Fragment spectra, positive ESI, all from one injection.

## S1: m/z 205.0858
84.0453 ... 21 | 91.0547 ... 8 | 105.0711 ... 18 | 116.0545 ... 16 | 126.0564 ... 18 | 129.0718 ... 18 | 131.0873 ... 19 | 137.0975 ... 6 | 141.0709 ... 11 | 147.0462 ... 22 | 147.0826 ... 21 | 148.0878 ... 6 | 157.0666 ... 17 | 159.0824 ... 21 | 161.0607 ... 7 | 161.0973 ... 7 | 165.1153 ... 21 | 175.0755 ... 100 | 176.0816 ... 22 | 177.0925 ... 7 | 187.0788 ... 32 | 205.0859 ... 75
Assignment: Best ion formula, uncertain: C12H13O3+. This spectrum alone may not be enough to confirm it. tR 3.0 min.

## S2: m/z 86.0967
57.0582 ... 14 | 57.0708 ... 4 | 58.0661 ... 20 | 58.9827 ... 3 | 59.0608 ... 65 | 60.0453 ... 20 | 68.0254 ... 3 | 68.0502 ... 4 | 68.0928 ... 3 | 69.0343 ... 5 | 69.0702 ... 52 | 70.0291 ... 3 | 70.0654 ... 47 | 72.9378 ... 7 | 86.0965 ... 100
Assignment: Ion C5H12N+, likely [M+H]+ of C5H11N; structure open. Confidence 0.98. tR 5.2 min.
Chance of each structure for C5H11N [M+H]+: Cyclopentylamine, NC1CCCC1 (21%); Piperidine, C1CCNCC1 (11%); none of these (68%)
Peaks: 86.0965 = C5H12N+ (precursor); 70.0654 = C4H8N+ loss of CH4; 69.0702 = C5H9+ loss of NH3; 58.0661 = C3H8N+ loss of C2H4; 57.0708 = C4H9+ loss of CH3N

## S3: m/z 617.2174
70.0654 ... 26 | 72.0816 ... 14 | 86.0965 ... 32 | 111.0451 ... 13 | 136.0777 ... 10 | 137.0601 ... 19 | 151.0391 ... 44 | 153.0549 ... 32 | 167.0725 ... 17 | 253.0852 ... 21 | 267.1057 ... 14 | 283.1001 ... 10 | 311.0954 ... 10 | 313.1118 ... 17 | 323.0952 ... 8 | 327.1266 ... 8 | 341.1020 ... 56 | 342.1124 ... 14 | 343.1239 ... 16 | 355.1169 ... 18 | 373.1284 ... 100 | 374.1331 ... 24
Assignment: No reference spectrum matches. Formula: undetermined. Fragments with one fitting formula: 153.0549 C8H9O3+, 111.0451 C6H7O2+, 86.0965 C5H12N+, 72.0816 C4H10N+, 70.0654 C4H8N+. tR 2.8 min.

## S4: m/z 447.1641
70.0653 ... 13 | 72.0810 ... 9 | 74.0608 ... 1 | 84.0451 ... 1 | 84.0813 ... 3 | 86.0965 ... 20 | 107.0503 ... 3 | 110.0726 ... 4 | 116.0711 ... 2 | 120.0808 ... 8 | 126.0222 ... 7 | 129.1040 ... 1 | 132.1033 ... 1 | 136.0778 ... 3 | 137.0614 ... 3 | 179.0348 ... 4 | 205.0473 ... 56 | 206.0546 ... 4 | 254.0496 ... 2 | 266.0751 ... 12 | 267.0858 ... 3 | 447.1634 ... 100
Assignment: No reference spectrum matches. Formula: undetermined. Fragments with one fitting formula: 120.0808 C8H10N+, 86.0965 C5H12N+, 72.0810 C4H10N+, 70.0653 C4H8N+. tR 2.5 min.

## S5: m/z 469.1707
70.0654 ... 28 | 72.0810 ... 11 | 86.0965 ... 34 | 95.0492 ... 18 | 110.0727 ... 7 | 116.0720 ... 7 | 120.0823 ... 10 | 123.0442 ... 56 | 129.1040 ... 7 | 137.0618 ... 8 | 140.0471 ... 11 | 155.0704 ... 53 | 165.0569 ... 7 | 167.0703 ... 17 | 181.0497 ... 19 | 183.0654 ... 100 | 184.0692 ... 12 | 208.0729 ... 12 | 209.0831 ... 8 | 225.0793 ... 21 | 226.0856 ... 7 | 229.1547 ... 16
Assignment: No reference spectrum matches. Formula: undetermined. Fragments with one fitting formula: 86.0965 C5H12N+, 72.0810 C4H10N+, 70.0654 C4H8N+. tR 2.2 min.

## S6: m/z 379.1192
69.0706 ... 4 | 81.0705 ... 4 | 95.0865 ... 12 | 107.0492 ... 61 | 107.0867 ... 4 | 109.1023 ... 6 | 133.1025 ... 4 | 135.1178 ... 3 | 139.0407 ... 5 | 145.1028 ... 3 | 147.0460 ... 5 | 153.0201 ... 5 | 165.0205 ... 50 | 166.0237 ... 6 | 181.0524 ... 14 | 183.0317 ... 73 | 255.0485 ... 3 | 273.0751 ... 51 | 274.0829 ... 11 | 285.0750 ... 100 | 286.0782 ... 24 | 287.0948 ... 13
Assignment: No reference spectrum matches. Formula: undetermined. Fragments with one fitting formula: 109.1023 C8H13+, 95.0865 C7H11+. tR 4.7 min.

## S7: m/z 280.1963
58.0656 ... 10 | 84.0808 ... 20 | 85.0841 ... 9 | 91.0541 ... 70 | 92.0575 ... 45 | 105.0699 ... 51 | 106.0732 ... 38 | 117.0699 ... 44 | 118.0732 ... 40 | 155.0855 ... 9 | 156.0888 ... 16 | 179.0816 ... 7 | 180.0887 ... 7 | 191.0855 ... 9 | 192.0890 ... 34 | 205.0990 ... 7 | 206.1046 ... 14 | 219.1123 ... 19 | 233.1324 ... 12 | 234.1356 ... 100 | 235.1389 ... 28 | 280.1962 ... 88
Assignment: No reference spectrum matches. Formula: undetermined. Fragments with one fitting formula: 58.0656 C3H8N+. tR 3.8 min.

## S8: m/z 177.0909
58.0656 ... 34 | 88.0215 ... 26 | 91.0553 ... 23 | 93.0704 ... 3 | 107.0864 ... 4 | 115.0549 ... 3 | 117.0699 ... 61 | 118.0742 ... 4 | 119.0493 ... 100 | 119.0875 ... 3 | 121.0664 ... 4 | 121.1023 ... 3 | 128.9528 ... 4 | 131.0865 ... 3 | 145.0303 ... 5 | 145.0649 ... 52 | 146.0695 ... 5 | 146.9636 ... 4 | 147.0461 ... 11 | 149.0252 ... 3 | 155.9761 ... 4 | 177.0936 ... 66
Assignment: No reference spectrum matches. Formula: undetermined. Losses from the precursor: CH4O to 145.0649, C2H4O2 to 117.0699. Fragments with one fitting formula: 117.0699 C9H9+, 91.0553 C7H7+, 58.0656 C3H8N+. tR 3.3 min.

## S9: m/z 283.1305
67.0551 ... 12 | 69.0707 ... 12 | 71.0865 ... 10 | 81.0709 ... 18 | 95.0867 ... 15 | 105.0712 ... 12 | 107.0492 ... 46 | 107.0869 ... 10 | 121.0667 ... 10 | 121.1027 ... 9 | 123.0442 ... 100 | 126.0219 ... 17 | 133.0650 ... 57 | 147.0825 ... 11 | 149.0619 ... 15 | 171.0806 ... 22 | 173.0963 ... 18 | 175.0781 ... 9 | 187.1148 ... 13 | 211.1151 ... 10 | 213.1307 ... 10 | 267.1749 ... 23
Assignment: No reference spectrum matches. Formula: undetermined. Fragments with one fitting formula: 81.0709 C6H9+, 71.0865 C5H11+, 69.0707 C5H9+, 67.0551 C5H7+. tR 2.9 min.

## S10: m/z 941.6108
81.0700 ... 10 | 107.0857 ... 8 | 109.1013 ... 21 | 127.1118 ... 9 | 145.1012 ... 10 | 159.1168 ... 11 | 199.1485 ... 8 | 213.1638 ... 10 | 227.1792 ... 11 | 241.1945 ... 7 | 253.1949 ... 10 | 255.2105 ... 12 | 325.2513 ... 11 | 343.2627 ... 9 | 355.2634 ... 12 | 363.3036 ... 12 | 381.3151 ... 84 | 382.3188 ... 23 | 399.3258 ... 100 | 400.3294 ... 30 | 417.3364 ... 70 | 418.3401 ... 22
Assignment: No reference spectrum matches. Formula: undetermined. Fragments with one fitting formula: 159.1168 C12H15+, 145.1012 C11H13+, 109.1013 C8H13+, 107.0857 C8H11+, 81.0700 C6H9+. tR 4.0 min.

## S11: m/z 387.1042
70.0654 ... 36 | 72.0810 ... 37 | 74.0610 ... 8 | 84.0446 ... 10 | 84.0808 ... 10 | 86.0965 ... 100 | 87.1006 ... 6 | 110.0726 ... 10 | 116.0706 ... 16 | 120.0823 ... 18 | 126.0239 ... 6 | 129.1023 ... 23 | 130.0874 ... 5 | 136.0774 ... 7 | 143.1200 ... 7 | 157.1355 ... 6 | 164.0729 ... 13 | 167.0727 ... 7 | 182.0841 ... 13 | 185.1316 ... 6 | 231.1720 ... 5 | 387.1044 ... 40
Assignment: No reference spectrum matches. Formula: undetermined. Fragments with one fitting formula: 116.0706 C5H10NO2+, 86.0965 C5H12N+, 84.0808 C5H10N+, 84.0446 C4H6NO+, 74.0610 C3H8NO+, 72.0810 C4H10N+, 70.0654 C4H8N+. tR 2.2 min.

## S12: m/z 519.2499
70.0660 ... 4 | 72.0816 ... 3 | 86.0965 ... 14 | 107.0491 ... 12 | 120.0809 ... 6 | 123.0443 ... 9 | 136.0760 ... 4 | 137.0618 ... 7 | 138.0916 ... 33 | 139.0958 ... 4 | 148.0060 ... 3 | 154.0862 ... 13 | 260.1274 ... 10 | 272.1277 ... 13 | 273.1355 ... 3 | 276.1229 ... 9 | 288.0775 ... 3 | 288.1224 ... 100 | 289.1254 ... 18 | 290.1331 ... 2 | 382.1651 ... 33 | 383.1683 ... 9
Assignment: Best ion formula, uncertain: C30H35N2O6+. Confidence 0.54. tR 3.0 min.
Peaks: 382.1651 = C22H24NO5+ loss of C8H11NO; 288.1224 = C16H18NO4+; 276.1229 = C15H18NO4+; 272.1277 = C16H18NO3+; 260.1274 = C15H18NO3+; 154.0862 = C8H12NO2+; 138.0916 = C8H12NO+; 123.0443 = C7H7O2+; 120.0809 = C8H10N+; 107.0491 = C7H7O+; 86.0965 = C5H12N+

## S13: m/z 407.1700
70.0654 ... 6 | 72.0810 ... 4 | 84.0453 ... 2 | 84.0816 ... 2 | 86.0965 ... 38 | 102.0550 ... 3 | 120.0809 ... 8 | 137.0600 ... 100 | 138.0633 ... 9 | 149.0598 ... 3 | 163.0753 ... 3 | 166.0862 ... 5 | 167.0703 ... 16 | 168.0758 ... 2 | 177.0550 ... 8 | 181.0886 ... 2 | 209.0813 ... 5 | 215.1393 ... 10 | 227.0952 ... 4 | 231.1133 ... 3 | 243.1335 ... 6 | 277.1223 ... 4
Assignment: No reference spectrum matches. Formula: undetermined. Fragments with one fitting formula: 120.0809 C8H10N+, 86.0965 C5H12N+, 70.0654 C4H8N+. tR 2.5 min.

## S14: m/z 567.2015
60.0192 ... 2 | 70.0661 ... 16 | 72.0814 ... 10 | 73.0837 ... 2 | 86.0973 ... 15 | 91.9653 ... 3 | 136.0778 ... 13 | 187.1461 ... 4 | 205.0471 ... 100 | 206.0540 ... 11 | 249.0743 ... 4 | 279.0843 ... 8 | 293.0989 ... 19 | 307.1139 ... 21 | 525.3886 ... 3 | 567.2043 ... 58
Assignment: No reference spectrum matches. Formula: undetermined. Fragments with one fitting formula: 86.0973 C5H12N+, 72.0814 C4H10N+, 70.0661 C4H8N+. tR 1.9 min.

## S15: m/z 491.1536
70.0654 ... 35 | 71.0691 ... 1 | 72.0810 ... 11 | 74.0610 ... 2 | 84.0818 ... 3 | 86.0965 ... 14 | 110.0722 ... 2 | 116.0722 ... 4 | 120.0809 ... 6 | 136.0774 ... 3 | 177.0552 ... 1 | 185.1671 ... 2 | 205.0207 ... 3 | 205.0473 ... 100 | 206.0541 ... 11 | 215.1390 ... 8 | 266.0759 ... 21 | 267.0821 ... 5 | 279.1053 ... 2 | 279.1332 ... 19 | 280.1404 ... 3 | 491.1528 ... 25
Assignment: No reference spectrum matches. Formula: undetermined. Fragments with one fitting formula: 120.0809 C8H10N+, 86.0965 C5H12N+, 72.0810 C4H10N+, 70.0654 C4H8N+. tR 2.2 min.

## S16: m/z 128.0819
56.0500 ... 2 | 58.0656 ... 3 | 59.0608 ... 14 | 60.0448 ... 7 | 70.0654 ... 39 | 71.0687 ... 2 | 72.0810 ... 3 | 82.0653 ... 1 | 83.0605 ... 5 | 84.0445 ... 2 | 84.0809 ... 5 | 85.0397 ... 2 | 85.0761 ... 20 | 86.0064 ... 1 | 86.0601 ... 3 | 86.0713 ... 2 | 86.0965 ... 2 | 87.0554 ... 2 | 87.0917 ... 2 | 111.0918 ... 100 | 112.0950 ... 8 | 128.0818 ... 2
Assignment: Best ion formula, uncertain: C5H10N3O+. Some main peaks are unassigned, so the spectrum may be mixed. tR 6.3 min.

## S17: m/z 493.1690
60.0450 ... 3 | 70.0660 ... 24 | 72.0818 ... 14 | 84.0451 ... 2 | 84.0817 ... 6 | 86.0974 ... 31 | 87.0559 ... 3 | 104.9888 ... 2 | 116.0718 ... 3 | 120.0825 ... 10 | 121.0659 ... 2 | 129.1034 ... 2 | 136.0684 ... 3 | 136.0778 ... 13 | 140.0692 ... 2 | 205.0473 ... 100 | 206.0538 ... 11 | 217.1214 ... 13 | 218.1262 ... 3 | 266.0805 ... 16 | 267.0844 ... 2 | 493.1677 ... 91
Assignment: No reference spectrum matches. Formula: undetermined. Fragments with one fitting formula: 86.0974 C5H12N+, 84.0817 C5H10N+, 72.0818 C4H10N+, 70.0660 C4H8N+. tR 1.8 min.

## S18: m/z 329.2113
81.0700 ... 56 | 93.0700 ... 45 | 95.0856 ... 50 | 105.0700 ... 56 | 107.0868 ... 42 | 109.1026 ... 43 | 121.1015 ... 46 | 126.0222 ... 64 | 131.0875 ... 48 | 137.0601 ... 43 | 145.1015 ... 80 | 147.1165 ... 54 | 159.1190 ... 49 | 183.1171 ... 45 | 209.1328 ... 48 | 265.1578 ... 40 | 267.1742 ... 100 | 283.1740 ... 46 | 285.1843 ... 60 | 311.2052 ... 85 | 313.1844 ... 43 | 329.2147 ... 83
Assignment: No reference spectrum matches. Formula: undetermined. Fragments with one fitting formula: 147.1165 C11H15+, 145.1015 C11H13+, 121.1015 C9H13+, 105.0700 C8H9+, 95.0856 C7H11+, 93.0700 C7H9+, 81.0700 C6H9+. tR 3.0 min.

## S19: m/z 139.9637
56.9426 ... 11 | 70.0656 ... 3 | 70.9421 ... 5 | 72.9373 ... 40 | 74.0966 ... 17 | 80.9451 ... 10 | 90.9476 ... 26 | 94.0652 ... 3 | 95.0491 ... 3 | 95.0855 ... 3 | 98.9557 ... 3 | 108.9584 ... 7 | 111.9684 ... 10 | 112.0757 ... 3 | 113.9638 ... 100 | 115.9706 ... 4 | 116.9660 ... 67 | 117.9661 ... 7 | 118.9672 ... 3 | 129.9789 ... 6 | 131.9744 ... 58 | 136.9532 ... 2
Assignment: Reads as inorganic or metal-containing ion. Confidence 0.80. tR 9.0 min.

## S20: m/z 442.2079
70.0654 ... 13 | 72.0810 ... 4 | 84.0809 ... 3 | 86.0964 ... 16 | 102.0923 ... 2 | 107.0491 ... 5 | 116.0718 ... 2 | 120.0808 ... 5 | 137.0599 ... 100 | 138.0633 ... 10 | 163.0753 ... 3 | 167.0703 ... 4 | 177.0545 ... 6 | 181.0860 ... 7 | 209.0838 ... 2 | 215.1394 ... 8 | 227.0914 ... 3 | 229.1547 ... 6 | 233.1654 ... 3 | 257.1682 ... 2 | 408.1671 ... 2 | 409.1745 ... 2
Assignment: Ion C21H32NO9+, likely [M+NH4]+ of C21H28O9; structure open. Confidence 0.78. tR 2.5 min.
Peaks: 181.0860 = C10H13O3+; 177.0545 = C10H9O3+; 137.0599 = C8H9O2+; 107.0491 = C7H7O+

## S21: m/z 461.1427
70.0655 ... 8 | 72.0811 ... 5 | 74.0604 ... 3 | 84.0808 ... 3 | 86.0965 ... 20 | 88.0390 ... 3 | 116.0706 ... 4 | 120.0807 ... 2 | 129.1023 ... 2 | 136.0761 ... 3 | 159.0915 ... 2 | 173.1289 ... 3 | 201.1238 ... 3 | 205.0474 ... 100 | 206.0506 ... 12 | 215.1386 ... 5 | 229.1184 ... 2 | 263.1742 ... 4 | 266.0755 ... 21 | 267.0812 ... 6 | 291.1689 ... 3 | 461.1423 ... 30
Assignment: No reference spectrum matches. Formula: undetermined. Fragments with one fitting formula: 86.0965 C5H12N+, 72.0811 C4H10N+, 70.0655 C4H8N+. tR 2.1 min.

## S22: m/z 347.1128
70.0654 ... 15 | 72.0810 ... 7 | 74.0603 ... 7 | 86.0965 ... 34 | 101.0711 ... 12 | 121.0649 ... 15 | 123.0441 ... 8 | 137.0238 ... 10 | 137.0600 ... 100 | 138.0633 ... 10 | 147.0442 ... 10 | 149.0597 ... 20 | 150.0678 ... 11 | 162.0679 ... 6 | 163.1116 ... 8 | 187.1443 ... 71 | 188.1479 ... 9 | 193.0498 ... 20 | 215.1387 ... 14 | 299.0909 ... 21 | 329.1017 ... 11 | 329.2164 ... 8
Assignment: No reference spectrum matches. Formula: undetermined. Losses from the precursor: H2O to 329.1017. Fragments with one fitting formula: 101.0711 C4H9N2O+, 86.0965 C5H12N+, 74.0603 C3H8NO+, 72.0810 C4H10N+, 70.0654 C4H8N+. tR 2.2 min.

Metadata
Source: Mus musculus
MS platform: Q-Exactive
Preparation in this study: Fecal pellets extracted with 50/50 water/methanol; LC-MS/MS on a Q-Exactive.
Cage: 1
Extract: 50/50 water/methanol
Medium: high-fat diet
Setting: In chamber
Treatment: intermittent hypoxia (IHH)
Material: feces
Time: collection 17
Dose: 8 weeks
Latitude and longitude as deposited: 32.84 N, 117.26 W
Genotype: LDLR knockout
Study: Mouse Fecal Metabolites
